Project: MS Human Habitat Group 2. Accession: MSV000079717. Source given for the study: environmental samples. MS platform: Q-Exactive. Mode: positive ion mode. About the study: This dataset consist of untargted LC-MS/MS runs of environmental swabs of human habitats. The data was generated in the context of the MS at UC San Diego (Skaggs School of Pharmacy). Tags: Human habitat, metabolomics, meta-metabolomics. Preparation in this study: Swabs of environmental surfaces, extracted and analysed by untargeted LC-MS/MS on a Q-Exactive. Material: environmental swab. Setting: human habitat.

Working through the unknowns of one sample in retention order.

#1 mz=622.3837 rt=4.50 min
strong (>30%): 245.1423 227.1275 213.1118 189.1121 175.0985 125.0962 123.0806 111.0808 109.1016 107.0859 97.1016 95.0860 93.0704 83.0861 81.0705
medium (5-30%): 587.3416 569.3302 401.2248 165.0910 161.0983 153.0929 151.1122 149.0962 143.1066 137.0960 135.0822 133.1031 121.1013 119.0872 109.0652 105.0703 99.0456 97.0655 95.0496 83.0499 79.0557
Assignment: Low-mass fragments fit 151.1122 C10H15O+, 149.0962 C10H13O+, 143.1066 C8H15O2+, 125.0962 C8H13O+, 121.1013 C9H13+, 111.0808 C7H11O+, 109.1016 C8H13+, 109.0652 C7H9O+, 107.0859 C8H11+, 105.0703 C8H9+, 97.1016 C7H13+, 97.0655 C6H9O+, 95.0860 C7H11+, 95.0496 C6H7O+, 93.0704 C7H9+, 83.0861 C6H11+, 83.0499 C5H7O+, 81.0705 C6H9+. No confident formula. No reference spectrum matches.

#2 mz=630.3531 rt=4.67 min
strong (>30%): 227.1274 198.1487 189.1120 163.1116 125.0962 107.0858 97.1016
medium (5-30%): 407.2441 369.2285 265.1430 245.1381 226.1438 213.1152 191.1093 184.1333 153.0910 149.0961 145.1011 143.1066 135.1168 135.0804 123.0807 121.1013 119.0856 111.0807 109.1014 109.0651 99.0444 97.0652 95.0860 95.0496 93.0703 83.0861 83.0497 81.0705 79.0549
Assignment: Low-mass fragments fit 149.0961 C10H13O+, 145.1011 C11H13+, 135.1168 C10H15+, 135.0804 C9H11O+, 125.0962 C8H13O+, 121.1013 C9H13+, 119.0856 C9H11+, 111.0807 C7H11O+, 109.1014 C8H13+, 109.0651 C7H9O+, 107.0858 C8H11+, 99.0444 C5H7O2+, 97.1016 C7H13+, 97.0652 C6H9O+, 95.0860 C7H11+, 95.0496 C6H7O+, 93.0703 C7H9+, 83.0861 C6H11+, 83.0497 C5H7O+, 81.0705 C6H9+, 79.0549 C6H7+. Ranked ion formulas (unconfirmed): C37H48N3O6+, score 0.10. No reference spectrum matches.

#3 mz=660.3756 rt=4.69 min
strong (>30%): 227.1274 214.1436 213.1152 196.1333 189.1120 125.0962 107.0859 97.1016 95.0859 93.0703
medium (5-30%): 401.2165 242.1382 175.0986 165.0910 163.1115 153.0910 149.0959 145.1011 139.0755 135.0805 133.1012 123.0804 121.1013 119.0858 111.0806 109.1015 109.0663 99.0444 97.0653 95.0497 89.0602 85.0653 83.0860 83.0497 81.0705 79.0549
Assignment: Low-mass fragments fit 145.1011 C11H13+, 135.0805 C9H11O+, 133.1012 C10H13+, 125.0962 C8H13O+, 121.1013 C9H13+, 119.0858 C9H11+, 111.0806 C7H11O+, 109.1015 C8H13+, 107.0859 C8H11+, 99.0444 C5H7O2+, 97.1016 C7H13+, 97.0653 C6H9O+, 95.0859 C7H11+, 95.0497 C6H7O+, 93.0703 C7H9+, 89.0602 C4H9O2+, 85.0653 C5H9O+, 83.0860 C6H11+, 83.0497 C5H7O+, 81.0705 C6H9+, 79.0549 C6H7+. Ranked ion formulas (unconfirmed): C36H54NO10+, score 0.19. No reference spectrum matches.

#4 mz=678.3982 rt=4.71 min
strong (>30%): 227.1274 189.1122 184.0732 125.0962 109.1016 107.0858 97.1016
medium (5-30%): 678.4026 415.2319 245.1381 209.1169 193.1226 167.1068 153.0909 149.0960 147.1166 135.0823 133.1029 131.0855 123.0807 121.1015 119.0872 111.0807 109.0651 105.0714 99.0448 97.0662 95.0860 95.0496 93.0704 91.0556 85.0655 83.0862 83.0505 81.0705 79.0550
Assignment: Low-mass fragments fit 147.1166 C11H15+, 131.0855 C10H11+, 125.0962 C8H13O+, 121.1015 C9H13+, 111.0807 C7H11O+, 109.1016 C8H13+, 109.0651 C7H9O+, 107.0858 C8H11+, 99.0448 C5H7O2+, 97.1016 C7H13+, 95.0860 C7H11+, 95.0496 C6H7O+, 93.0704 C7H9+, 85.0655 C5H9O+, 83.0862 C6H11+, 81.0705 C6H9+, 79.0550 C6H7+. No confident formula. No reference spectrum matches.

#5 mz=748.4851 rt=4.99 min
strong (>30%): 401.2162 [C20H33O8+] 227.1274 [C12H19O4+] 213.1118 [C11H17O4+] 189.1120 [C9H17O4+] 125.0962 [C8H13O+] 97.1016 [C7H13+] 89.0602 [C4H9O2+] 83.0861 [C6H11+]
medium (5-30%): 555.3149 399.2378 [C21H35O7+] 383.2063 [C20H31O7+] 277.2206 245.1422 [C15H19NO2+•] 228.1310 199.1691 [C12H23O2+] 184.0733 [C9H12O4+•] 175.0989 [C11H13NO+•] 171.1037 [C12H13N+•] 157.0880 [C11H11N+•] 153.0908 [C9H13O2+] 139.0753 [C8H11O2+] 135.0806 [C9H11O+] 133.1029 133.0860 [C6H13O3+] 123.0807 121.1013 [C9H13+] 119.0858 [C9H11+] 111.0807 [C7H11O+] 109.1016 [C8H13+] 107.0859 [C8H11+] 97.0652 [C6H9O+] 95.0860 [C7H11+] 95.0496 [C6H7O+] 93.0713 81.0705 [C6H9+] 79.0548 [C6H7+]
Assignment: Ion formula probably C38H70NO13+. Confidence 0.78.

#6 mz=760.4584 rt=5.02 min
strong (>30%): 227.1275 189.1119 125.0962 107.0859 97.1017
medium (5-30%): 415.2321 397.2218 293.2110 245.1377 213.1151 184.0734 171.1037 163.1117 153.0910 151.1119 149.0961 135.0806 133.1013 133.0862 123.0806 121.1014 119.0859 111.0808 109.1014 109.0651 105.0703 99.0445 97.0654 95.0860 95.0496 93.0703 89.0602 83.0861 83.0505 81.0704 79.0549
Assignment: Low-mass fragments fit 151.1119 C10H15O+, 149.0961 C10H13O+, 135.0806 C9H11O+, 133.1013 C10H13+, 133.0862 C6H13O3+, 125.0962 C8H13O+, 121.1014 C9H13+, 119.0859 C9H11+, 111.0808 C7H11O+, 109.1014 C8H13+, 109.0651 C7H9O+, 107.0859 C8H11+, 105.0703 C8H9+, 99.0445 C5H7O2+, 97.1017 C7H13+, 97.0654 C6H9O+, 95.0860 C7H11+, 95.0496 C6H7O+, 93.0703 C7H9+, 89.0602 C4H9O2+, 83.0861 C6H11+, 81.0704 C6H9+, 79.0549 C6H7+. No confident formula. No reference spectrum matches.

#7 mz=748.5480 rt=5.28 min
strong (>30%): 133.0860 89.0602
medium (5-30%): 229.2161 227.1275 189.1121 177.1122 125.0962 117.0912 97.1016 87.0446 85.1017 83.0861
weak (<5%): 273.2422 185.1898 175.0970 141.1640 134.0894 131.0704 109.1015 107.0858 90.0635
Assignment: Ranked ion formulas (unconfirmed): C40H79NO9P+, score 0.74. Top candidate: [M+H]+ of C40H78NO9P. If C40H79NO9P+: fragment formulas: 229.2161 C14H29O2+, 227.1275 C12H19O4+, 189.1121 C9H17O4+, 125.0962 C8H13O+, 117.0912 C6H13O2+, 97.1016 C7H13+, 87.0446 C4H7O2+, 85.1017 C6H13+, 83.0861 C6H11+. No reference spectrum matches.

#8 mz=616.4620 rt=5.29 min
strong (>30%): 133.0860 [C6H13O3+] 89.0602 [C4H9O2+]
medium (5-30%): 229.2160 [C14H29O2+] 177.1121 [C8H17O4+] 117.0912 [C6H13O2+] 87.0446 [C4H7O2+] 85.1017 [C6H13+]
weak (<5%): 599.4370 [C30H63O11+ loss of NH3] 273.2422 [C16H33O3+] 221.1382 185.1901 141.1637 134.0894 90.0635
Assignment: Tentatively CCCCCCCCCCOCCOCCOCCOCCOCCOCCOCCOCCOCCOCCO or a related isomer (C30H62O11, [M+NH4]+). Confidence 0.52.
Ranked candidates for C30H62O11 [M+NH4]+: CCCCCCCCCCOCCOCCOCCOCCOCCOCCOCCOCCOCCOCCO, p=0.46; something else, p=0.54

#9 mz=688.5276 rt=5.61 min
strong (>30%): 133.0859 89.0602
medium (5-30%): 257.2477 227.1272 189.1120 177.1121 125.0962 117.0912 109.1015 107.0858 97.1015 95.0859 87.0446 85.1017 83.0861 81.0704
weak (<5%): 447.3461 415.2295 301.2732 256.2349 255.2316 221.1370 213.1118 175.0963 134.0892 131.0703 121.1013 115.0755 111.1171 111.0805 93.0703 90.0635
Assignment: Low-mass fragments fit 133.0859 C6H13O3+, 125.0962 C8H13O+, 117.0912 C6H13O2+, 109.1015 C8H13+, 107.0858 C8H11+, 97.1015 C7H13+, 95.0859 C7H11+, 89.0602 C4H9O2+, 87.0446 C4H7O2+, 85.1017 C6H13+, 83.0861 C6H11+, 81.0704 C6H9+. No confident formula. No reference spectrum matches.

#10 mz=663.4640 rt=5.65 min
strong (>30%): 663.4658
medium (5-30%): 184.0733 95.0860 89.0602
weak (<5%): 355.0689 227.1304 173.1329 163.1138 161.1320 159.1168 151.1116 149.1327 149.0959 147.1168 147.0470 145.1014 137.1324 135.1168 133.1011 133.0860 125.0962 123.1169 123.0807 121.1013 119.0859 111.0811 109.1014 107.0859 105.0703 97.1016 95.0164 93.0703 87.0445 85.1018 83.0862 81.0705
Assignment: Low-mass fragments fit 173.1329 C13H17+, 161.1320 C12H17+, 159.1168 C12H15+, 149.1327 C11H17+, 147.1168 C11H15+, 145.1014 C11H13+, 137.1324 C10H17+, 135.1168 C10H15+, 133.1011 C10H13+, 133.0860 C6H13O3+, 125.0962 C8H13O+, 123.1169 C9H15+, 121.1013 C9H13+, 119.0859 C9H11+, 111.0811 C7H11O+, 109.1014 C8H13+, 107.0859 C8H11+, 105.0703 C8H9+, 97.1016 C7H13+, 95.0860 C7H11+, 93.0703 C7H9+, 89.0602 C4H9O2+, 87.0445 C4H7O2+, 85.1018 C6H13+, 83.0862 C6H11+, 81.0705 C6H9+. No confident formula. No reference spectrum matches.

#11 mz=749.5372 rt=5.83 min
strong (>30%): 749.5377 [precursor]
weak (<5%): 227.1273 [C12H19O4+] 189.1147 177.1143 173.1539 [C10H21O2+] 147.0469 133.0859 [C6H13O3+] 117.0911 [C6H13O2+] 112.0872 95.0173 89.0602 [C4H9O2+] 87.0446 [C4H7O2+] 85.1016 [C6H13+] 81.0711
Assignment: Tentatively CCCCCCCCCCCCCCCCOCCOCCOCCOCCOCCOCCOCCOCCOCCOCCOCCO or a related isomer (C38H78O12, [M+Na]+). Likely class: Organooxygen compounds. Another ion of the same compound would help confirm this. Confidence 0.51.

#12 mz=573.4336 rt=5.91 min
strong (>30%): 573.4334 [precursor]
medium (5-30%): 133.0860 89.0602
weak (<5%): 556.4236 555.4200 313.2788 229.2167 [C14H29O2+] 185.1932 177.1125 134.0908 117.0914 [C6H13O2+] 97.1026 95.0868 90.0636 87.0445 [C4H7O2+] 85.1017 [C6H13+] 83.0861 [C6H11+] 81.0711
Assignment: C30H62NaO8+; most likely C30H62O8 as [M+Na]+. No structure assigned. Another ion of the same compound would help confirm this. Confidence 0.90.

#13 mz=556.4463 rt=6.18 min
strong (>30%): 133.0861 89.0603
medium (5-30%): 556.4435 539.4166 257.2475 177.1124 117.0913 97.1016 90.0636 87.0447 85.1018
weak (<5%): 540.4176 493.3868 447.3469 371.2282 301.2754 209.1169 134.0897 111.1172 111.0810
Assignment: Low-mass fragments fit 133.0861 C6H13O3+, 117.0913 C6H13O2+, 97.1016 C7H13+, 89.0603 C4H9O2+, 87.0447 C4H7O2+, 85.1018 C6H13+. No confident formula. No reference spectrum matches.

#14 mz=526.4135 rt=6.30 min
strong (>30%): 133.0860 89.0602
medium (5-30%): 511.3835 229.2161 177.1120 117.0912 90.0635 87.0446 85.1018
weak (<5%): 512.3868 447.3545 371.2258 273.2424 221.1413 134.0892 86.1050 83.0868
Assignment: Low-mass fragments fit 133.0860 C6H13O3+, 117.0912 C6H13O2+, 89.0602 C4H9O2+, 87.0446 C4H7O2+, 85.1018 C6H13+. No confident formula. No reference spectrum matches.

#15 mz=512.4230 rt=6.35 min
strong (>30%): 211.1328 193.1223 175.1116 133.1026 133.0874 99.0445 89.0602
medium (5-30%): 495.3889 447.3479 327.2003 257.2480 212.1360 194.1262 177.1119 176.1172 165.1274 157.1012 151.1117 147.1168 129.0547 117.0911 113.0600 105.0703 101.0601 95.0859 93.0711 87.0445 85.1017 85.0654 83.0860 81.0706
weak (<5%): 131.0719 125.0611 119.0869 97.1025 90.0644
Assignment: Low-mass fragments fit 165.1274 C11H17O+, 157.1012 C12H13+, 147.1168 C11H15+, 129.0547 C6H9O3+, 117.0911 C6H13O2+, 113.0600 C6H9O2+, 105.0703 C8H9+, 101.0601 C5H9O2+, 99.0445 C5H7O2+, 95.0859 C7H11+, 89.0602 C4H9O2+, 87.0445 C4H7O2+, 85.1017 C6H13+, 85.0654 C5H9O+, 83.0860 C6H11+, 81.0706 C6H9+. No confident formula. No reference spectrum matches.

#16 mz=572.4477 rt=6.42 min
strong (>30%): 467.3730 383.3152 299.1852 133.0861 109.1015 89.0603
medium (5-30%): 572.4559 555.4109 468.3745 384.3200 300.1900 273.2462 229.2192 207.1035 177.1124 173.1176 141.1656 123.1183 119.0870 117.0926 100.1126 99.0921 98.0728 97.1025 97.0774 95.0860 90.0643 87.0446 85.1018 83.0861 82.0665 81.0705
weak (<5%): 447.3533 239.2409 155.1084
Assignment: Low-mass fragments fit 173.1176 C9H17O3+, 133.0861 C6H13O3+, 109.1015 C8H13+, 100.1126 C6H14N+, 99.0921 C5H11N2+, 95.0860 C7H11+, 89.0603 C4H9O2+, 87.0446 C4H7O2+, 85.1018 C6H13+, 83.0861 C6H11+, 81.0705 C6H9+. No confident formula. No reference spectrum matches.
